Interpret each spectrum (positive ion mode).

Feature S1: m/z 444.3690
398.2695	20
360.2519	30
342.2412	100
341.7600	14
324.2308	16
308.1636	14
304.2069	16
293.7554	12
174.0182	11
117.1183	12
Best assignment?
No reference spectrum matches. Formula candidates: C25H50NO5+, score 0.13. Observed at 3.2 min. Energy setting: 30.

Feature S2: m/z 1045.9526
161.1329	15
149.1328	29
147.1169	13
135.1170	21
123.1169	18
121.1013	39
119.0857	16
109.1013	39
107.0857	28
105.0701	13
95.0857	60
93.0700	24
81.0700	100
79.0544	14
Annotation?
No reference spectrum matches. No confident formula. Small ions: 149.1328 C11H17+, 135.1170 C10H15+, 123.1169 C9H15+, 109.1013 C8H13+, 107.0857 C8H11+, 95.0857 C7H11+, 93.0700 C7H9+, 81.0700 C6H9+. Observed at 11.9 min. Energy setting: 30.

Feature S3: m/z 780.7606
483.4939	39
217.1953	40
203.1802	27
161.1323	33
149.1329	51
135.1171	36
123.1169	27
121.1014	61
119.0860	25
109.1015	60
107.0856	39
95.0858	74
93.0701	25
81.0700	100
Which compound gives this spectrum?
Ion formula probably C53H98NO2+. Confidence 0.80. Observed at 11.1 min. Energy setting: 30.

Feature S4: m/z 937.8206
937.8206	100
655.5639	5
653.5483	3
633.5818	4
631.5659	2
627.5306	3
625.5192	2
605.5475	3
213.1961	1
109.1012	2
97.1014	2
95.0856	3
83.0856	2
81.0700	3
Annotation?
Likely formula C59H110O6 ([M+Na]+, ion C59H110NaO6+). Class: Glycerolipids. Confidence 0.87. Observed at 11.5 min. Energy setting: 30.

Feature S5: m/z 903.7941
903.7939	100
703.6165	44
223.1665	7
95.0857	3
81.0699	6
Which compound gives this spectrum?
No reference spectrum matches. No confident formula. Small ions: 95.0857 C7H11+, 81.0699 C6H9+. Observed at 11.4 min. Energy setting: 30.

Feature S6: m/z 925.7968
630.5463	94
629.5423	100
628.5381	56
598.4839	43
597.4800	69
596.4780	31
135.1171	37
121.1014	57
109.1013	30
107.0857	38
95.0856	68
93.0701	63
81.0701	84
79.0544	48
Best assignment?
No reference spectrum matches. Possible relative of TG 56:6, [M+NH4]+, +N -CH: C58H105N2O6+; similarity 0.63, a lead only. No confident formula. Small ions: 135.1171 C10H15+, 109.1013 C8H13+, 107.0857 C8H11+, 95.0856 C7H11+, 93.0701 C7H9+, 81.0701 C6H9+, 79.0544 C6H7+. Observed at 9.8 min. Energy setting: 30.

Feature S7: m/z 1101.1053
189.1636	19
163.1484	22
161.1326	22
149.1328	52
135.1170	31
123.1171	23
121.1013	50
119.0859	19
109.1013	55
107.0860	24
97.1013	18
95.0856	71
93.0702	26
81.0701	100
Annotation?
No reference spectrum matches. No confident formula. Small ions: 149.1328 C11H17+, 135.1170 C10H15+, 123.1171 C9H15+, 109.1013 C8H13+, 107.0860 C8H11+, 95.0856 C7H11+, 93.0702 C7H9+, 81.0701 C6H9+. Observed at 12.4 min. Energy setting: 30.

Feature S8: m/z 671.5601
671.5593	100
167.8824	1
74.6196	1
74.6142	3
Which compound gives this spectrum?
The ion is C41H76NaO5+. This ion alone may not settle the call. Observed at 7.5 min. Energy setting: 30.

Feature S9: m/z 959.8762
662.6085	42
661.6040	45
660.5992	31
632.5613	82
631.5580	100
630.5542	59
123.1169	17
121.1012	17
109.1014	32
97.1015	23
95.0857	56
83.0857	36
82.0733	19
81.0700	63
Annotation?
Peaks explained: 662.6085 C42H80NO4+, 632.5613 C40H74NO4+, 109.1014 C8H13+, 95.0857 C7H11+, 83.0857 C6H11+, 81.0700 C6H9+. Ion formula probably C60H115N2O6+. Confidence 0.56. Observed at 11.2 min. Energy setting: 30.
Structure candidates for C60H111NO6 [M+NH4]+, most likely first: CCCCCCCCC=CCCCCCCCC(=O)OCCN(CCOC(=O)CCCCCCCC=CCCCCCCCC)CCOC(=O)CCCCCCCC=CCCCCCCCC (0.34) | not listed (0.66)

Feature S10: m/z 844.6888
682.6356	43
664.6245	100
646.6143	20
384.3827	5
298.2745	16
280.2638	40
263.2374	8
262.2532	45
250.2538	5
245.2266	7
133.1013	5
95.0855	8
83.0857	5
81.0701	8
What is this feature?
Peaks explained: 682.6356 C42H84NO5+, 664.6245 C42H82NO4+, 262.2532 C18H32N+. A weak lead: HexCer 42:1;O4, C48H93NO10, [M+H]+. Confidence 0.61. Observed at 6.8 min. Energy setting: 30.

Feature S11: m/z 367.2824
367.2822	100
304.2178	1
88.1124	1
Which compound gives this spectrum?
The ion is C20H40NaO4+. This ion alone may not settle the call. Observed at 3.0 min. Energy setting: 30.

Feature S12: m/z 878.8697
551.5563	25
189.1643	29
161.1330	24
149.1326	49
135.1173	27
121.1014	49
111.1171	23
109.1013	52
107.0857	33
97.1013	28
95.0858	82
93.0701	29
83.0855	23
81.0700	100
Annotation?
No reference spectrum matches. No confident formula. Small ions: 149.1326 C11H17+, 135.1173 C10H15+, 109.1013 C8H13+, 107.0857 C8H11+, 97.1013 C7H13+, 95.0858 C7H11+, 93.0701 C7H9+, 81.0700 C6H9+. Observed at 12.1 min. Energy setting: 30.

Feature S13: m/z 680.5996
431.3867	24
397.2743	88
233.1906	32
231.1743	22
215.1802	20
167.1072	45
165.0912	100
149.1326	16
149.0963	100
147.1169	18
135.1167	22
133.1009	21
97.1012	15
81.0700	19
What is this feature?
Main product ions: 397.2743 C26H37O3+, 167.1072 C10H15O2+, 165.0912 C10H13O2+, 149.0963 C10H13O+. Likely formula C45H74O3 ([M+NH4]+, ion C45H78NO3+). Confidence 0.86. Observed at 8.8 min. Energy setting: 30.
Structure candidates for C45H74O3 [M+NH4]+, most likely first: CCC=CCC=CCC=CCCCCCC(=O)Oc1c(C)c(C)c2c(c1C)CCC(C)(CCCC(C)CCCC(C)CCCC(C)C)O2 (in silico) (0.12) | C=CCC#CCCCCCCCCCCC(=O)Oc1c(C)c(C)c2c(c1C)CCC(C)(CCCCCCCCCCCCCCCC)O2 (in silico) (0.05) | not listed (0.83)

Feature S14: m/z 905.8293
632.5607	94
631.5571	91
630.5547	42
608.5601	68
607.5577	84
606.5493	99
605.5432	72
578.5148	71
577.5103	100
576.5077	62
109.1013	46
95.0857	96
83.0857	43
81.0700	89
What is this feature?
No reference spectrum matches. No confident formula. Small ions: 109.1013 C8H13+, 95.0857 C7H11+, 83.0857 C6H11+, 81.0700 C6H9+. Observed at 10.8 min. Energy setting: 30.

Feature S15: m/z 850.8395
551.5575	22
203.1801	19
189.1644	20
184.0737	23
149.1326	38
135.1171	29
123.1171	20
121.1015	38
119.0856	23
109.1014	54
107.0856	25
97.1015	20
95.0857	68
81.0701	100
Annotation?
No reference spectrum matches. No confident formula. Small ions: 149.1326 C11H17+, 135.1171 C10H15+, 123.1171 C9H15+, 119.0856 C9H11+, 109.1014 C8H13+, 107.0856 C8H11+, 95.0857 C7H11+, 81.0701 C6H9+. Observed at 11.9 min. Energy setting: 30.

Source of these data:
Species: Arabidopsis thaliana
MS platform: Thermo Q Exactive HF hybrid Orbitrap
Material: plant tissue
Method: lipidomics, CSH C18, positive mode
Study: Arabidopsis Nit1 knockout metabolomics
